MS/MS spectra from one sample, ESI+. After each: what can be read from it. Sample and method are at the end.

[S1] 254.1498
* (70.065,43) C4H8N+
* (72.081,30) C4H10N+
* (84.081,8) C5H10N+
* (86.060,11) C4H8NO+
* (98.060,18) C5H8NO+
* (105.034,8) C7H5O+
* (112.076,17) C6H10NO+
* (113.071,32) C5H9N2O+
* (114.092,25) C6H12NO+
* (115.087,100) C5H11N2O+
* (126.055,16) C6H8NO2+
* (129.102,14) C6H13N2O+
* (140.071,7) C7H10NO2+
* (141.066,29) C6H9N2O2+
* (143.118,8) C7H15N2O+
* (149.060,18) C9H9O2+
* (197.129,20) C10H17N2O2+
* (211.108,15) C10H15N2O3+
Interpretation: Tentative composition C12H20N3O3+. Estimated probability 0.75. It comes off at 1.4 min.

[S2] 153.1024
* (72.081,3) C4H10N+
* (80.050,4) C5H6N+
* (83.050,1) C5H7O+
* (84.044,2) C4H6NO+
* (84.081,9) C5H10N+
* (86.096,4) C5H12N+
* (94.065,2) C6H8N+
* (108.081,5) C7H10N+
* (109.084,1)
* (111.055,2) C5H7N2O+
* (112.076,2) C6H10NO+
* (125.108,2) C7H13N2+
* (129.044,1)
* (136.076,4) C8H10NO+
* (136.112,20)
* (138.080,2) C7H10N2O+•
* (153.102,100) precursor
Interpretation: C8H13N2O+; most likely C8H12N2O as [M+H]+. No structure assigned. Estimated probability 0.86. It comes off at 1.4 min.

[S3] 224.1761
* (68.050,5) C4H6N+
* (70.066,84) C4H8N+
* (72.081,12) C4H10N+
* (84.081,6) C5H10N+
* (86.060,87) C4H8NO+
* (86.096,17) C5H12N+
* (97.065,6) C6H9O+
* (108.121,5)
* (114.091,13) C6H12NO+
* (127.087,100) C6H11N2O+
* (136.113,7) C9H14N+
* (155.082,20)
* (167.118,4) C9H15N2O+
* (169.134,33) C9H17N2O+
* (181.134,5) C10H17N2O+
* (182.118,13)
* (199.144,18)
* (209.130,15)
Interpretation: Tentative composition C12H22N3O+. Estimated probability 0.56. It comes off at 1.4 min.

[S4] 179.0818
* (70.066,3) C4H8N+
* (84.081,2)
* (94.029,2) C5H4NO+
* (105.034,8) C7H5O+
* (105.070,8) C8H9+
* (120.081,3) C8H10N+
* (122.097,9)
* (134.060,2) C8H8NO+
* (134.097,3)
* (136.077,2) C8H10NO+
* (151.087,5) C8H11N2O+
* (151.123,2)
* (160.076,3)
* (161.071,3) C9H9N2O+
* (161.108,3)
* (162.055,2) C9H8NO2+
* (162.092,4)
* (179.082,100) precursor
Interpretation: Tentative composition C9H11N2O2+. Estimated probability 0.82. It comes off at 1.4 min.

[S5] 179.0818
* (70.065,51) C4H8N+
* (82.065,19) C5H8N+
* (94.065,18) C6H8N+
* (105.034,23) C7H5O+
* (111.092,47)
* (111.969,27)
* (120.081,61) C8H10N+
* (122.060,35) C7H8NO+
* (135.092,25) C8H11N2+
* (136.076,65) C8H10NO+
* (139.087,33)
* (153.102,100)
* (153.139,16)
* (163.087,65)
* (163.124,20)
* (164.071,87)
* (164.107,17)
* (168.065,26)
Interpretation: Tentative composition C9H11N2O2+. This scan alone may not settle the call. Estimated probability 0.80. It comes off at 1.4 min.

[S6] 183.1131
* (70.066,20) C4H8N+
* (94.029,73) C5H4NO+
* (101.950,14)
* (113.964,100)
* (123.081,13) C8H11O+
* (124.076,12) C7H10NO+
* (131.974,16)
* (138.055,6) C7H8NO2+
* (138.091,21) C8H12NO+
* (141.102,18) C7H13N2O+
* (141.959,29)
* (151.087,34) C8H11N2O+
* (155.082,7) C7H11N2O2+
* (159.969,11)
* (165.102,6) C9H13N2O+
* (166.086,22) C9H12NO2+
* (166.123,10)
* (183.114,22) precursor
Interpretation: C9H15N2O2+; most likely C9H14N2O2 as [M+H]+. No structure assigned. This scan alone may not settle the call. Estimated probability 0.78. It comes off at 1.4 min.

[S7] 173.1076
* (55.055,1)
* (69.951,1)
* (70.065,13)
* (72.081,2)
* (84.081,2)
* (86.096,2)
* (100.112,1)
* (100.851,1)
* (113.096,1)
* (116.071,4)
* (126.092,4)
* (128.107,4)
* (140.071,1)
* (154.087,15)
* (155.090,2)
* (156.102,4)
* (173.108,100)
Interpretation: Tentative composition C11H13N2+. Another ion of the same compound would help confirm this. It comes off at 1.4 min.

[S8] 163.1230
* (64.987,1)
* (105.034,13)
* (105.070,14) C8H9+
* (120.081,2) C8H10N+
* (134.096,2) C9H12N+
* (135.092,1) C8H11N2+
* (146.060,5)
* (146.097,2) C10H12N+
* (163.123,100) precursor
Interpretation: Tentative composition C10H15N2+. Estimated probability 0.69. It comes off at 1.4 min.

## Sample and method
Sample origin: Homo sapiens
Acquired on: Q Exactive
Study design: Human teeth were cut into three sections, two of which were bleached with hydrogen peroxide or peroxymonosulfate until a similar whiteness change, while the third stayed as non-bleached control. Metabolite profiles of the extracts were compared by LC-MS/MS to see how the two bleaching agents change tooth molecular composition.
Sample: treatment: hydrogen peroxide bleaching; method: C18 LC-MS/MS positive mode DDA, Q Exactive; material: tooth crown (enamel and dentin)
Study: phase 3 300 human teeth samples
